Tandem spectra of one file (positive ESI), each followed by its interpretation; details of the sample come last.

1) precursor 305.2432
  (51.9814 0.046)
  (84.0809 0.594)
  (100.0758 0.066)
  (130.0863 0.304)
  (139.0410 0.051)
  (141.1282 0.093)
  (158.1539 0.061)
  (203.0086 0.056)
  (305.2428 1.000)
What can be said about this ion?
Ion formula probably C15H33N2O4+. Retention time: 1.2 min.
Annotated peaks: 84.0809 = C5H10N+ | 100.0758 = C5H10NO+ | 130.0863 = C6H12NO2+ | 141.1282 = C9H17O+ | 158.1539 = C9H20NO+ | 305.2428 = C15H33N2O4+ (precursor)

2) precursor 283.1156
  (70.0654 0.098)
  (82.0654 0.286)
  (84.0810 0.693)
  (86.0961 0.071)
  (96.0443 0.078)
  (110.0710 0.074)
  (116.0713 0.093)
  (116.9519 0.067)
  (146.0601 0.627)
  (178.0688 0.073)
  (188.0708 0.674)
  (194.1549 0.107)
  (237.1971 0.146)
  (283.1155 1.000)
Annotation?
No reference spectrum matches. No formula scored well. Fragments with one fitting formula: 116.0713 C5H10NO2+, 110.0710 C5H8N3+, 96.0443 C5H6NO+, 86.0961 C5H12N+, 84.0810 C5H10N+, 82.0654 C5H8N+, 70.0654 C4H8N+. Retention time: 2.2 min.

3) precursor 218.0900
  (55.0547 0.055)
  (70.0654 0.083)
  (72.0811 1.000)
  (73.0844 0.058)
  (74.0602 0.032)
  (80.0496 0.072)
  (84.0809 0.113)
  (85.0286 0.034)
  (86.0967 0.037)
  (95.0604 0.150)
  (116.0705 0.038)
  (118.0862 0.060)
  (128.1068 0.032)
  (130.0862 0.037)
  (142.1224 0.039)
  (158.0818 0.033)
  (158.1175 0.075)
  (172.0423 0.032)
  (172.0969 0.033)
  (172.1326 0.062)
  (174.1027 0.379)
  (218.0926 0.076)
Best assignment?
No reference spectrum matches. No formula scored well. Fragments with one fitting formula: 95.0604 C5H7N2+, 84.0809 C5H10N+, 80.0496 C5H6N+, 72.0811 C4H10N+, 70.0654 C4H8N+, 55.0547 C4H7+. Retention time: 0.5 min.

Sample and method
Source: Mus musculus
Acquired on: Q Exactive
Latitude and longitude as deposited: 42.06 N, 87.67 W
Sleep: ad libitum
Strain: C57BL/6N
Material: stool
Method: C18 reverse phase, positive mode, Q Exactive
Treatment: MV
Time: post stress
Extract: methanol-water (1:1)
Title: ONR Primary - Stool
